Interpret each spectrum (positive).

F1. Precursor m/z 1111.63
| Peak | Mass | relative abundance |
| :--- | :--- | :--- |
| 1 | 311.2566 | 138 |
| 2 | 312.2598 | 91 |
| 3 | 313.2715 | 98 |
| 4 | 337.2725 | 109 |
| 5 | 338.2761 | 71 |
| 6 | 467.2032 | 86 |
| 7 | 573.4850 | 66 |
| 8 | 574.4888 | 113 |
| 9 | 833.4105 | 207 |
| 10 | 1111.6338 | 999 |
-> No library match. No formula scored well. Retention time: 19.6 min.

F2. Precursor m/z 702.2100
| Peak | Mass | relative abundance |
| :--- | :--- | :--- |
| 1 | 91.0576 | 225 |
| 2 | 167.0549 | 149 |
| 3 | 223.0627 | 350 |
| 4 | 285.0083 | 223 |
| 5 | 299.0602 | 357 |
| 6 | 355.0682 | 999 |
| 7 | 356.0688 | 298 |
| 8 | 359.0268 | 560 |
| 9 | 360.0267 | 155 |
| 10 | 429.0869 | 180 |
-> Likely siloxane background ion. Retention time: 19.7 min.

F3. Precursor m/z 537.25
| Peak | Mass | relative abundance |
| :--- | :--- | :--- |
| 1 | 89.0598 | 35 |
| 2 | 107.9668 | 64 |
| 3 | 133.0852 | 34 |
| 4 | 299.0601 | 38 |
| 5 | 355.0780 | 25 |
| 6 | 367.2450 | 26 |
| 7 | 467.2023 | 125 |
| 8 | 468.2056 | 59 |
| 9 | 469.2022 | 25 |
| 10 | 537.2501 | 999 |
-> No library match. No formula scored well. Small ions: 89.0598 C4H9O2+. Retention time: 19.7 min.

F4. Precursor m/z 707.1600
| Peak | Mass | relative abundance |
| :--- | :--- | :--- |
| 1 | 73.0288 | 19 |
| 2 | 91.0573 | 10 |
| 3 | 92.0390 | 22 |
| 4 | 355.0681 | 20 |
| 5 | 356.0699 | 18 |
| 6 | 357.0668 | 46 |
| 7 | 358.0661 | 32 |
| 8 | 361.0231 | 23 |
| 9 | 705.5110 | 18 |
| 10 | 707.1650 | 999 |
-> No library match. No formula scored well. Small ions: 73.0288 C3H5O2+. Retention time: 19.7 min.

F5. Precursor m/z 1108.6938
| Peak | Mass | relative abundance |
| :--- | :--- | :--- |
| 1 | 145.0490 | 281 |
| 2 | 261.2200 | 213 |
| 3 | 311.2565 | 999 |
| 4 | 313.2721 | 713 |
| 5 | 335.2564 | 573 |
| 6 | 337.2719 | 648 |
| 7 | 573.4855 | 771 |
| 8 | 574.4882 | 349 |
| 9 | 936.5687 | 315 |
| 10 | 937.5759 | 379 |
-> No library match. No formula scored well. Retention time: 19.7 min.

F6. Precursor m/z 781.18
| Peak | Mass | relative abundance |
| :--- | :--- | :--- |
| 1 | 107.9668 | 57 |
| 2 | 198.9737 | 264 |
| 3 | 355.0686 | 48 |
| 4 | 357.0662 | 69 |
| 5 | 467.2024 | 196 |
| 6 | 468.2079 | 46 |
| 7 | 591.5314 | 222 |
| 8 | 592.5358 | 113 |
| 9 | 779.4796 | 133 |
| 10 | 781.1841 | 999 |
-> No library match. No formula scored well. Retention time: 19.7 min.

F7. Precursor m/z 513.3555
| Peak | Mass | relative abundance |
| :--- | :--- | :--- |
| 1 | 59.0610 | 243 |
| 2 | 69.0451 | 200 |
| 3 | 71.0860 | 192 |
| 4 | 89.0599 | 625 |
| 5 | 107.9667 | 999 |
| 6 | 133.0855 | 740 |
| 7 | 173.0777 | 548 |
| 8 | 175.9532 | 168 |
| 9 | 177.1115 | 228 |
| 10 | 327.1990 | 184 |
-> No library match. No formula scored well. Small ions: 89.0599 C4H9O2+, 71.0860 C5H11+, 69.0451 C3H5N2+, 59.0610 C2H7N2+. Retention time: 19.7 min.

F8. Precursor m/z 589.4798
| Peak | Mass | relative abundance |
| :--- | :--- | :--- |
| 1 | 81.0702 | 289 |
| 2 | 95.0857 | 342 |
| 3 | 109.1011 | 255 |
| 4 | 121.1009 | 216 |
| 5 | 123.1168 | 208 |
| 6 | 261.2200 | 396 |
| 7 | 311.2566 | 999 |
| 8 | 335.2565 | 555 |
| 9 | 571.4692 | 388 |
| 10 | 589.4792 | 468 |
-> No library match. No formula scored well. Small ions: 123.1168 C9H15+, 121.1009 C9H13+, 109.1011 C8H13+, 95.0857 C7H11+, 81.0702 C6H9+. Retention time: 19.7 min.

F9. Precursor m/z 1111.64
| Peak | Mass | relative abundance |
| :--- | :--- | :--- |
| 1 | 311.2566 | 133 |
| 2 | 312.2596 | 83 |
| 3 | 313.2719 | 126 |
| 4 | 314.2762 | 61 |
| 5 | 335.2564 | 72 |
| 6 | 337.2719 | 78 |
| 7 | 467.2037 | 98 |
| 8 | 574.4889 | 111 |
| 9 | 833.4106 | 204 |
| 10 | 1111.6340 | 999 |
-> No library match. No formula scored well. Retention time: 19.8 min.

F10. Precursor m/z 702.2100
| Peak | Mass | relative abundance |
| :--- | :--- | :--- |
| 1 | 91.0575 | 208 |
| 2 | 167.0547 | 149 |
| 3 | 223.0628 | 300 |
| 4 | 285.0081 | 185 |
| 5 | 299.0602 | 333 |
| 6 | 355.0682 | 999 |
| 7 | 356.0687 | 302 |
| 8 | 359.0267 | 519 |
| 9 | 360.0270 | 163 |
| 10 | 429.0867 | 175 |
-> Likely siloxane background ion. Retention time: 19.8 min.

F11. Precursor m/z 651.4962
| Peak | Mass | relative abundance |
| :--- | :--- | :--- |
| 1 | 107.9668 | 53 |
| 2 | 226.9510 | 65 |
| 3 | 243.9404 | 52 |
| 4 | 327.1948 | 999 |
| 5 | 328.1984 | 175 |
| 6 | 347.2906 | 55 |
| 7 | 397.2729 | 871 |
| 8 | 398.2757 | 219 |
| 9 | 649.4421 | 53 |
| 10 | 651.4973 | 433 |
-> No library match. No formula scored well. Retention time: 19.8 min.

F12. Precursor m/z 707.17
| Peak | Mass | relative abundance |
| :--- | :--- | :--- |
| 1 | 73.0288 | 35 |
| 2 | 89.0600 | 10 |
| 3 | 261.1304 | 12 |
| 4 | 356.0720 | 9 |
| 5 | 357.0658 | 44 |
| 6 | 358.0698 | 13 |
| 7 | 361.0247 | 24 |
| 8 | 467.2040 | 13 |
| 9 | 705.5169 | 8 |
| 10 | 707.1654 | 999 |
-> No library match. No formula scored well. Small ions: 89.0600 C4H9O2+, 73.0288 C3H5O2+. Retention time: 19.8 min.

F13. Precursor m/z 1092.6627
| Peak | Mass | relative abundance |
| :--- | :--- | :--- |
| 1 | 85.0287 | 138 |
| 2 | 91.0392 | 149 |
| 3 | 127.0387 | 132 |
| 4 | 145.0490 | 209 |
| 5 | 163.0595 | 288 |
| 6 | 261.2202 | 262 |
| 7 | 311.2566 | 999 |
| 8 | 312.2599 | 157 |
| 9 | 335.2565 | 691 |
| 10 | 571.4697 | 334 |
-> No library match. No formula scored well. Small ions: 91.0392 C3H7O3+, 85.0287 C4H5O2+. Retention time: 19.8 min.

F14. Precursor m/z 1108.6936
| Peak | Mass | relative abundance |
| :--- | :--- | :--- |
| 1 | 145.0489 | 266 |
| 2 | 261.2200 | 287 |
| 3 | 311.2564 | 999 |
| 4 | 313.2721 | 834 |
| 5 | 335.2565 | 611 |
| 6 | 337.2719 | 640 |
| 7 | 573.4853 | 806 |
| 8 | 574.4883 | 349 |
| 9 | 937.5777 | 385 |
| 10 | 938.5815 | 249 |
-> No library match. No formula scored well. Retention time: 19.8 min.

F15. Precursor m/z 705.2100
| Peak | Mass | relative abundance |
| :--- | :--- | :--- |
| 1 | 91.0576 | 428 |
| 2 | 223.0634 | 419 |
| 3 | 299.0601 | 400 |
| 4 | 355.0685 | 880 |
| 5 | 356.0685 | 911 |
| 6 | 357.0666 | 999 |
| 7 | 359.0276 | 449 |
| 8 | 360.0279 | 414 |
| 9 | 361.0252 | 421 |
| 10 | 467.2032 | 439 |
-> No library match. No formula scored well. Retention time: 19.8 min.

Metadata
Source: Nostoc punctiforme
MS platform: Q Exactive
Preparation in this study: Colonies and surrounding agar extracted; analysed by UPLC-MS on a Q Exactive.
Strain: ATCC 29133 (PCC 73102)
Extract: agar surrounding colonies
Genotype: wild type
Study: Nostoc punctiforme ATCC 29133
Repository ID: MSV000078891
